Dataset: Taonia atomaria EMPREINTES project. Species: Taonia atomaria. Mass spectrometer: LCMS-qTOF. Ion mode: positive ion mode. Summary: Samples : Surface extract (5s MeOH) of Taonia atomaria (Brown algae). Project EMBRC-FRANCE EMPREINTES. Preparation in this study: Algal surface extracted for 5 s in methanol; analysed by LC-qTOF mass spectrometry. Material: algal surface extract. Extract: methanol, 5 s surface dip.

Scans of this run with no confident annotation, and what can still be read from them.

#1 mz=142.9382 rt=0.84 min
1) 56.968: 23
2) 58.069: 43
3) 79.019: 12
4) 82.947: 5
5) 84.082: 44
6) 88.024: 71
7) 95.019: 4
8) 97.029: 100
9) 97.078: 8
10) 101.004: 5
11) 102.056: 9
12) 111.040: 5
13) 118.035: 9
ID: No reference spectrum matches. No confident formula.

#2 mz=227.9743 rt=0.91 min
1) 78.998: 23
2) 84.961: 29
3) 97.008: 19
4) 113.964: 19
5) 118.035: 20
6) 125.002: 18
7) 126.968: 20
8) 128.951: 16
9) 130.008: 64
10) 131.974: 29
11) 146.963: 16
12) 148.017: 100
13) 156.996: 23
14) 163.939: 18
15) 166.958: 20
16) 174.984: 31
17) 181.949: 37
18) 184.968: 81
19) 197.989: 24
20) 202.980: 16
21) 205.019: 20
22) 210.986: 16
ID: Reads as inorganic or metal-containing ion. This scan alone may not settle the call.

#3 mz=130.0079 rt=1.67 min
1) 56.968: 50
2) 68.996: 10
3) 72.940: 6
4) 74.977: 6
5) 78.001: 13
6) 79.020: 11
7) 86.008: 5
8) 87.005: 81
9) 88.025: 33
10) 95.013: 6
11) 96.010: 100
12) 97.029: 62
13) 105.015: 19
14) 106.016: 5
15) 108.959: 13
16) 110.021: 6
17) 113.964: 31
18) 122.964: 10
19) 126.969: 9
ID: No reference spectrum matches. No confident formula. Low-mass fragments fit 97.029 C5H5O2+.

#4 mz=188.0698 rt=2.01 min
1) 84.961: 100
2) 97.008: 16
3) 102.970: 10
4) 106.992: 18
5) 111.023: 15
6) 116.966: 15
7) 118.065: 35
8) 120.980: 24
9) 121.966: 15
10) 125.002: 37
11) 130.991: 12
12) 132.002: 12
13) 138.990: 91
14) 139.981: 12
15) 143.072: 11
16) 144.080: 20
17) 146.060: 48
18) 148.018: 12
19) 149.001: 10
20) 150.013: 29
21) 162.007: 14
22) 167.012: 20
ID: Best ion formula, uncertain: C11H10NO2+. Some main peaks are unassigned, so the spectrum may be mixed.

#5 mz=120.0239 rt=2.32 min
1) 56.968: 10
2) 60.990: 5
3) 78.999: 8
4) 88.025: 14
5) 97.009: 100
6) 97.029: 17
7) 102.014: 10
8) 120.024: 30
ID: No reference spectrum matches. No confident formula. Precursor loses H2O to 102.014.

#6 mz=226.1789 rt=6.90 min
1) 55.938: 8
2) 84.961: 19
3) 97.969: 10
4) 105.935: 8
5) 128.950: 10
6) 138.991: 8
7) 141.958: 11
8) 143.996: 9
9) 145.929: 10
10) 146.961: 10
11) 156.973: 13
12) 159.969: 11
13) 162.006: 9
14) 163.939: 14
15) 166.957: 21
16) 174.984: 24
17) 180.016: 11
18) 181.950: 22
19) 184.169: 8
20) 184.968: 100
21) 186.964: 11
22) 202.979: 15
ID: Best ion formula, uncertain: C13H24NO2+. Another ion of the same compound would help confirm this. Some main peaks are unassigned, so the spectrum may be mixed.

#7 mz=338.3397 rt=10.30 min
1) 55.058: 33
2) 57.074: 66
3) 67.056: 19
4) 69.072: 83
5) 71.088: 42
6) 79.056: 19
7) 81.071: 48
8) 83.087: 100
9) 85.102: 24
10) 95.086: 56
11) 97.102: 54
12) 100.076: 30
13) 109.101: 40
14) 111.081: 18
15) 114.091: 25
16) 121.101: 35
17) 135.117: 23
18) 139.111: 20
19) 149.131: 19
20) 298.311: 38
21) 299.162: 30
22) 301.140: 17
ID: Likely the lipid FA 22:1 amide (C22H43NO, [M+H]+). This scan alone may not settle the call.
Fragment ions: 298.311 C19H40NO+ loss of C3H4; 139.111 C9H15O+ loss of C13H29N; 135.117 C10H15+; 121.101 C9H13+; 114.091 C6H12NO+; 111.081 C7H11O+; 109.101 C8H13+; 100.076 C5H10NO+; 97.102 C7H13+; 95.086 C7H11+; 85.102 C6H13+; 83.087 C6H11+; 81.071 C6H9+

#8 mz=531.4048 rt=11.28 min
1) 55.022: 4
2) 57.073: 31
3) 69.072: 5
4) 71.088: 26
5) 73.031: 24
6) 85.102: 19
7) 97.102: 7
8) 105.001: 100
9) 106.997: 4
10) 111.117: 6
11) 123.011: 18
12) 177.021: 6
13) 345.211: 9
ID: Likely CCCCCCCCCCCCOC(=O)CCSCCC(=O)OCCCCCCC(O)CCCCC or a close isomer (C30H58O5S, [M+H]+). Likely class: Carboxylic acids and derivatives.
Fragment ions: 345.211 C18H33O4S+ loss of C12H26O; 177.021 C6H9O4S+; 123.011 C3H7O3S+; 111.117 C8H15+; 106.997 C2H3O5+; 105.001 C3H5O2S+; 97.102 C7H13+; 85.102 C6H13+
Chance of each structure for C30H58O5S [M+H]+: Didodecyl 3,3'-sulphinylbispropionate, CCCCCCCCCCCCOC(=O)CC[S+]([O-])CCC(=O)OCCCCCCCCCCCC 30%; CCCCCCCCCCCCOC(=O)CCSCCC(=O)OCCCCCCC(O)CCCCC 5%; CCCCCCCCCCCCOC(=O)CCSCC(O)C(=O)OCCCCCCCCCCCC 4%; CC(C)CCCCCCCCCOC(=O)CC[S+]([O-])CCC(=O)OCCCCCCCCCC(C)C (in silico) 3%; CCCCCCCCCCCCOC(=O)CCSCCC(=O)OCCCCCCCCCCCCO (in silico) 3%; none of these 55%

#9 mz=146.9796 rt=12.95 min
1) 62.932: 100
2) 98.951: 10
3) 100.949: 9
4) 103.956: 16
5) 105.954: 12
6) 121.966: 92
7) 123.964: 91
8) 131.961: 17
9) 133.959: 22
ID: Reads as inorganic or metal-containing ion.

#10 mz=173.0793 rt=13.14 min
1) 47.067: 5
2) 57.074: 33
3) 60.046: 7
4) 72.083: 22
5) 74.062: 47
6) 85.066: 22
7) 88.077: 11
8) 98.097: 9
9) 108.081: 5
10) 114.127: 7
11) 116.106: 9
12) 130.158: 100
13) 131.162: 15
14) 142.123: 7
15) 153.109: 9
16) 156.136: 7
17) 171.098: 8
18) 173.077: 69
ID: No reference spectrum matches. No confident formula. Low-mass fragments fit 108.081 C7H10N+.

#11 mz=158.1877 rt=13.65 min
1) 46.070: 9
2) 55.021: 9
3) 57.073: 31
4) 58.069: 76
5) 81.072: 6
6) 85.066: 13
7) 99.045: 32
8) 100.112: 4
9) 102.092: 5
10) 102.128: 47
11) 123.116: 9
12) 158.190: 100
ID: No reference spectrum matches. No confident formula.

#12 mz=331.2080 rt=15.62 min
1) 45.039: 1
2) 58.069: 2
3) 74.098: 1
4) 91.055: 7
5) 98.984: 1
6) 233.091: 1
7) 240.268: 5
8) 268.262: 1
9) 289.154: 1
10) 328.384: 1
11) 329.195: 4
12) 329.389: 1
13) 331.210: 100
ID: Best ion formula, uncertain: C13H27N6O4+. This spectrum alone may not be enough to confirm it.
